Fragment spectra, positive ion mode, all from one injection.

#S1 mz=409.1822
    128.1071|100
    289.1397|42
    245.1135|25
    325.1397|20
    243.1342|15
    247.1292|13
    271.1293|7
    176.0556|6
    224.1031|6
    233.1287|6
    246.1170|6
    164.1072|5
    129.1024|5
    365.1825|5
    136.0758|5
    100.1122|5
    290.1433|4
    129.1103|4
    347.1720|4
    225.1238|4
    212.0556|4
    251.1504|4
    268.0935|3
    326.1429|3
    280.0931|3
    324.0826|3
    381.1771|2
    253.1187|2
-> Likely formula C16H28N2O10 ([M+H]+, ion C16H29N2O10+). A better scan would help confirm this. RT 41 s.
Fragment ions: 100.1122 C6H14N+; 128.1071 C7H14NO+; 136.0758 C8H10NO+; 164.1072 C10H14NO+; 176.0556 C6H10NO5+; 233.1287 C13H17N2O2+; 243.1342 C11H19N2O4+; 245.1135 C10H17N2O5+; 247.1292 C10H19N2O5+; 271.1293 C12H19N2O5+; 289.1397 C12H21N2O6+; 325.1397 C15H21N2O6+

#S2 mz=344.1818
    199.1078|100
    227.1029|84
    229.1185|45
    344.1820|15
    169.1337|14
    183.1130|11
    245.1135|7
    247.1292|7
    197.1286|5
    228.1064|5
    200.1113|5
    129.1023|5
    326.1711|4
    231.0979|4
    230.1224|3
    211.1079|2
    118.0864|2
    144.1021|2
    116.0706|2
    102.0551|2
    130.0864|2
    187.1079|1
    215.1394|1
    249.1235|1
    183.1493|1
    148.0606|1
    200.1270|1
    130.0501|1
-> Tentatively Pro-Glu-Val, CC(C)C(NC(=O)C(CCC(=O)O)NC(=O)C1CCCN1)C(=O)O or a related isomer (C15H25N3O6, [M+H]+). RT 44 s.
Fragment ions: 169.1337 C9H17N2O+; 183.1130 C9H15N2O2+; 197.1286 C10H17N2O2+; 199.1078 C9H15N2O3+; 227.1029 C10H15N2O4+; 229.1185 C10H17N2O4+; 245.1135 C10H17N2O5+; 247.1292 C10H19N2O5+; 344.1820 C15H26N3O6+ (precursor)
Candidates for C15H25N3O6 [M+H]+, with the chance of each: 0.62 Pro-Glu-Val, CC(C)C(NC(=O)C(CCC(=O)O)NC(=O)C1CCCN1)C(=O)O; 0.38 other

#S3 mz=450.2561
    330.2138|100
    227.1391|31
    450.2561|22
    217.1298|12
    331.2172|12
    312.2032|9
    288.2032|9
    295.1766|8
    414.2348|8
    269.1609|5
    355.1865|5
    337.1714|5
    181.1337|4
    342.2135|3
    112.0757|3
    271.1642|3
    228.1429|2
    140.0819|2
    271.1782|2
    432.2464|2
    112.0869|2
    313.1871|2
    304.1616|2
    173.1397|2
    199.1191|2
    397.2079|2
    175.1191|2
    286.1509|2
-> No confident match or formula. RT 45 s.

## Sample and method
Source: Variovorax sp. GV051
Acquired on: Q Exactive
Preparation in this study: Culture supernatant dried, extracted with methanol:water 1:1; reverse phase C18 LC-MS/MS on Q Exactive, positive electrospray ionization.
Sample: extract: methanol-water (1:1); material: culture supernatant; strain: Variovorax sp. GV051; medium: R2A; method: C18 reverse phase, positive mode, Q Exactive
Dataset: Populus trees 153 microbial isolates
Tags: Populus tree, Plant-microbiome
Accession: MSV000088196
